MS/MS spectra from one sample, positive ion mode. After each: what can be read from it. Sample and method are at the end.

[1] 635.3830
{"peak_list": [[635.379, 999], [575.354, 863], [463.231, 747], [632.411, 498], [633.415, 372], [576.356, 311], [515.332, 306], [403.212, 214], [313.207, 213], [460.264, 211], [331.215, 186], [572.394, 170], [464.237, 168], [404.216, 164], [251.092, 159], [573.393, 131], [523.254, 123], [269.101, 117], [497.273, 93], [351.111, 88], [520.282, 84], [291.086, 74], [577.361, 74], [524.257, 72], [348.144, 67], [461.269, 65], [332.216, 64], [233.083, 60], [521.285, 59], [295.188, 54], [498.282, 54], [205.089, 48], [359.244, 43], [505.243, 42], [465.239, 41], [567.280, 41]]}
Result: Ion C33H56NaO10+, likely [M+Na]+ of C33H56O10; structure open. Observed at 4.5 min.
Peak formulas, by exact mass: 635.379 = precursor; 575.354 = C31H52NaO8+ (C2H4O2 lost); 523.254 = C25H40NaO10+ (C8H16 lost); 515.332 = C29H48NaO6+ (C4H8O4 lost); 505.243 = C25H38NaO9+ (C8H18O lost); 463.231 = C23H36NaO8+ (C10H20O2 lost); 403.212 = C21H32NaO6+; 351.111 = C15H20NaO8+; 295.188 = C15H28NaO4+; 233.083 = C13H13O4+; 205.089 = C12H13O3+

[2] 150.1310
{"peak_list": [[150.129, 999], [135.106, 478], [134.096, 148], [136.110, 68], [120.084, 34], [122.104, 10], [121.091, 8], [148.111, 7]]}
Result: Tentative composition C10H16N+. Observed at 4.9 min.
Peak formulas, by exact mass: 150.129 = precursor; 134.096 = C9H12N+ (CH4 lost)

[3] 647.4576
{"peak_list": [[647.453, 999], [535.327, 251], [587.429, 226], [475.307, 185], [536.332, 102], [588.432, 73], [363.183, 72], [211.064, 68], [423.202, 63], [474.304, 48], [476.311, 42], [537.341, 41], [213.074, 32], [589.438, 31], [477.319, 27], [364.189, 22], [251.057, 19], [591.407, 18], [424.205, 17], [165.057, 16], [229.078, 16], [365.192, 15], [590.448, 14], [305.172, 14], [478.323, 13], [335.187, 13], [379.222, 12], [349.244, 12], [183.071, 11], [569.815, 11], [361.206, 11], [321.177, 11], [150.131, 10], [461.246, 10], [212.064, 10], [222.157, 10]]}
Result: Tentative composition C36H64NaO8+. Observed at 6.2 min.
Peak formulas, by exact mass: 647.453 = precursor; 587.429 = C34H60NaO6+ (C2H4O2 lost); 535.327 = C28H48NaO8+ (C8H16 lost); 475.307 = C26H44NaO6+ (C10H20O2 lost); 423.202 = C20H32NaO8+; 365.192 = C18H30NaO6+; 363.183 = C18H28NaO6+; 305.172 = C16H26NaO4+; 213.074 = C8H14NaO5+; 165.057 = C9H9O3+

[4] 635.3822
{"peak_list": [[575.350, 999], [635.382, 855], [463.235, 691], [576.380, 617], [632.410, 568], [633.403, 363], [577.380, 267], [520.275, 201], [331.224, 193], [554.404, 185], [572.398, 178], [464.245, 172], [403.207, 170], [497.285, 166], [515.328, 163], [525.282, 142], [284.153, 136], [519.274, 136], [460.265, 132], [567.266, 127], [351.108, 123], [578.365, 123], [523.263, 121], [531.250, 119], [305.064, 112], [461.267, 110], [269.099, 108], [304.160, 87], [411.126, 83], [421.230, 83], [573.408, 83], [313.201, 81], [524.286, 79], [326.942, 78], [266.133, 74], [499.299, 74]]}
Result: Tentative composition C33H56NaO10+. A better scan would help confirm this. Observed at 4.6 min.

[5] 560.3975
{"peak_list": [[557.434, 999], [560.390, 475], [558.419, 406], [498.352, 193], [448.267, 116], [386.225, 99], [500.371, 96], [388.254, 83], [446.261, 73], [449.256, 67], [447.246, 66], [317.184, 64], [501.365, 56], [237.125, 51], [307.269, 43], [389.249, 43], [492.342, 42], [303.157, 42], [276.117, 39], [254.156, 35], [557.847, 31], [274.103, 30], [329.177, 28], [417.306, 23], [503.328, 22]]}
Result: Tentative composition C31H55NNaO6+. A better scan would help confirm this. Some main peaks are unassigned, so the spectrum may be mixed. Observed at 5.3 min.

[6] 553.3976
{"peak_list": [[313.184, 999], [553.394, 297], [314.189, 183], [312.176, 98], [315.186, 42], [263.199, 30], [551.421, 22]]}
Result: Tentative composition C30H58NaO5S+. A better scan would help confirm this. Observed at 6.2 min.
Possible structures for C30H58O5S [M+Na]+ (probability): Didodecyl 3,3'-sulphinylbispropionate, CCCCCCCCCCCCOC(=O)CC[S+]([O-])CCC(=O)OCCCCCCCCCCCC, p=20%; not listed, p=80%

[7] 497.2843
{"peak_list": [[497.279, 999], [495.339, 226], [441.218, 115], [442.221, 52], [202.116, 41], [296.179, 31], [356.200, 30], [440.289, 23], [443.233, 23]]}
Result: Ion formula C28H43NaO4P+; adduct and structure open. Another ion of the same compound would help confirm this. Observed at 4.7 min.

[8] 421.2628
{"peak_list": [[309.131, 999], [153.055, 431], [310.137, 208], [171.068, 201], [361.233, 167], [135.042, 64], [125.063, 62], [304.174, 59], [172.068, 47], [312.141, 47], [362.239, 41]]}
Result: Ion C22H38NaO6+, likely [M+Na]+ of C22H38O6; structure open. Observed at 4.2 min.
Peak formulas, by exact mass: 361.233 = C20H34NaO4+ (C2H4O2 lost); 309.131 = C14H22NaO6+ (C8H16 lost); 153.055 = C8H9O3+; 135.042 = C6H8NaO2+

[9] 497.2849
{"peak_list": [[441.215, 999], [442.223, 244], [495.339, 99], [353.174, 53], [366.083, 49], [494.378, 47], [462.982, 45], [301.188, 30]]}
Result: Ion C28H43NaO4P+, likely [M+Na]+ of C28H43O4P; structure open. Another ion of the same compound would help confirm this. Observed at 4.6 min.
Peak formulas, by exact mass: 441.215 = C24H35NaO4P+ (C4H8 lost)

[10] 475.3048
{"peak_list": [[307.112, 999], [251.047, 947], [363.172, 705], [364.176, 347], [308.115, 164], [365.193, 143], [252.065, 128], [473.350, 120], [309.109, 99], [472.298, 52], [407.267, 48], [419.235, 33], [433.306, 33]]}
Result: Ion C28H44O4P+, likely [M+H]+ of C28H43O4P; structure open. Likely class: Organic phosphoric acids and derivatives. Observed at 4.7 min.
Possible structures for C28H43O4P [M+H]+ (probability): bis(2,4-ditert-butylphenyl) hydrogen phosphate, CC(C)(C)c1ccc(OP(=O)(O)Oc2ccc(C(C)(C)C)cc2C(C)(C)C)c(C(C)(C)C)c1, p=30%; bis(2,6-ditert-butylphenyl) hydrogen phosphate, CC(C)(C)c1cccc(C(C)(C)C)c1OP(=O)(O)Oc1c(C(C)(C)C)cccc1C(C)(C)C, p=7%; CC(C)(C)CC(C)(C)c1ccc(OP(=O)(O)Oc2ccc(C(C)(C)CC(C)(C)C)cc2)cc1, p=4%; bis(3,5-ditert-butylphenyl) hydrogen phosphate, CC(C)(C)c1cc(OP(=O)(O)Oc2cc(C(C)(C)C)cc(C(C)(C)C)c2)cc(C(C)(C)C)c1, p=3%; not listed, p=56%
Peak formulas, by exact mass: 365.193 = C20H30O4P+ (C8H14 lost); 363.172 = C20H28O4P+ (C8H16 lost); 307.112 = C16H20O4P+ (C12H24 lost); 251.047 = C12H12O4P+

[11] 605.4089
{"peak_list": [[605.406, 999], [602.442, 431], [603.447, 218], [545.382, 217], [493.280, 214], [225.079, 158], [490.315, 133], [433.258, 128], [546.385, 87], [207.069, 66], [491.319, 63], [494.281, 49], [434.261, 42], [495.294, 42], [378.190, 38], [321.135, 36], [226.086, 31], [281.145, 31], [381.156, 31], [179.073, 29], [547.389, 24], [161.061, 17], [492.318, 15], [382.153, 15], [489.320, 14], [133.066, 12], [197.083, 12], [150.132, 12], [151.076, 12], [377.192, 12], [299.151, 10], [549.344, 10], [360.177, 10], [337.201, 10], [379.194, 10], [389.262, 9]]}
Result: Tentative composition C33H58NaO8+. Observed at 5.6 min.
Peak formulas, by exact mass: 605.406 = precursor; 545.382 = C31H54NaO6+ (C2H4O2 lost); 493.280 = C25H42NaO8+ (C8H16 lost); 433.258 = C23H38NaO6+ (C10H20O2 lost); 381.156 = C17H26NaO8+; 225.079 = C11H13O5+; 207.069 = C11H11O4+; 179.073 = C10H11O3+; 161.061 = C10H9O2+

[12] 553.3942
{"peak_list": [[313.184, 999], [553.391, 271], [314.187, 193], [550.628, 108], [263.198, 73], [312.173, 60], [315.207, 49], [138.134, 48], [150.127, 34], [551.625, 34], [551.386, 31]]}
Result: Tentative composition C30H58NaO5S+. A better scan would help confirm this. Observed at 6.3 min.
Possible structures for C30H58O5S [M+Na]+ (probability): Didodecyl 3,3'-sulphinylbispropionate, CCCCCCCCCCCCOC(=O)CC[S+]([O-])CCC(=O)OCCCCCCCCCCCC, p=24%; not listed, p=76%
Peak formulas, by exact mass: 263.198 = C15H28NaO2+

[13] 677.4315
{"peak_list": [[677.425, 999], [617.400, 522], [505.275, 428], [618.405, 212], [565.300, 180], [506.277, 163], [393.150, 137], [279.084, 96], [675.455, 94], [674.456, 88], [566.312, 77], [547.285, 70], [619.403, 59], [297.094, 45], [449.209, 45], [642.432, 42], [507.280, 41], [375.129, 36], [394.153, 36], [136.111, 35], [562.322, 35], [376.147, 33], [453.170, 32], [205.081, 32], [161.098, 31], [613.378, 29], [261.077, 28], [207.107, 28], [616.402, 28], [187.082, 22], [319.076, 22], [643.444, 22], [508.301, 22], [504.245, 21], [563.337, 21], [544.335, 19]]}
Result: Tentative composition C36H62NaO10+. Observed at 5.1 min.
Peak formulas, by exact mass: 677.425 = precursor; 617.400 = C34H58NaO8+ (C2H4O2 lost); 565.300 = C28H46NaO10+ (C8H16 lost); 547.285 = C28H44NaO9+ (C8H18O lost); 505.275 = C26H42NaO8+ (C10H20O2 lost); 453.170 = C20H30NaO10+; 393.150 = C18H26NaO8+; 161.098 = C11H13O+

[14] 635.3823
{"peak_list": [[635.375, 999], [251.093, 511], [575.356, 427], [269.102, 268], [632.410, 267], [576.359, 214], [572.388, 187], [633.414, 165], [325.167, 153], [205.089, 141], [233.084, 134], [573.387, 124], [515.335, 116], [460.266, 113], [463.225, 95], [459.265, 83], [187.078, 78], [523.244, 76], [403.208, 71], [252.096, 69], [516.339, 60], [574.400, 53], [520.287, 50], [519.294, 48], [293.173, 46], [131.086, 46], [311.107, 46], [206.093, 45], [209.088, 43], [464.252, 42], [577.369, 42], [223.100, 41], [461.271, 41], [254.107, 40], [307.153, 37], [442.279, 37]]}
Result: Tentative composition C33H56NaO10+. A better scan would help confirm this. Observed at 4.9 min.
Peak formulas, by exact mass: 635.375 = precursor; 577.369 = C31H54NaO8+ (C2H2O2 lost); 575.356 = C31H52NaO8+ (C2H4O2 lost); 519.294 = C27H44NaO8+ (C6H12O2 lost); 459.265 = C23H39O9+ (C10H17NaO lost); 403.208 = C21H32NaO6+; 233.084 = C13H13O4+; 223.100 = C12H15O4+; 205.089 = C12H13O3+; 187.078 = C12H11O2+; 131.086 = C10H11+

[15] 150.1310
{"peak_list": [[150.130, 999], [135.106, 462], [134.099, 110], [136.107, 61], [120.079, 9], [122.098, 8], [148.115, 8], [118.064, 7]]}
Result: Tentative composition C10H16N+. Observed at 6.4 min.
Peak formulas, by exact mass: 150.130 = precursor; 134.099 = C9H12N+ (CH4 lost)

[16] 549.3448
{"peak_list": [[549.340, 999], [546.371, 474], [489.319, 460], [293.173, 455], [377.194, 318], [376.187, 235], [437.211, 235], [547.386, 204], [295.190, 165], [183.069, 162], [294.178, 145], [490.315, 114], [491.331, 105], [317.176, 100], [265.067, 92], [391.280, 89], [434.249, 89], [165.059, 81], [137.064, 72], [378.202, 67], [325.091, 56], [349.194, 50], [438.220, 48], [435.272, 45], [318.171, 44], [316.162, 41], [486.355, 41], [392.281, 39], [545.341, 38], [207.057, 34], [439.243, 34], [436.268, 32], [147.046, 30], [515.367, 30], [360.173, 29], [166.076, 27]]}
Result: Ion C29H50NaO8+, likely [M+Na]+ of C29H50O8; structure open. Likely class: Carboxylic acids and derivatives. A better scan would help confirm this. Observed at 5.1 min.
Peak formulas, by exact mass: 549.340 = precursor; 491.331 = C27H48NaO6+ (C2H2O2 lost); 489.319 = C27H46NaO6+ (C2H4O2 lost); 391.280 = C22H40NaO4+ (C7H10O4 lost); 377.194 = C19H30NaO6+ (C10H20O2 lost); 325.091 = C13H18NaO8+; 317.176 = C17H26NaO4+; 293.173 = C15H26NaO4+; 147.046 = C9H7O2+

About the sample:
Acquired on: micrOTOF-Q II
Study design: A tomato plant grown in a garden was swabbed with ethyl acetate soaked swabs at stems, branches, leaves and surrounding soil.
This injection: run type: blank
Title: Tomato Plant 3D Swabs with controls
Repository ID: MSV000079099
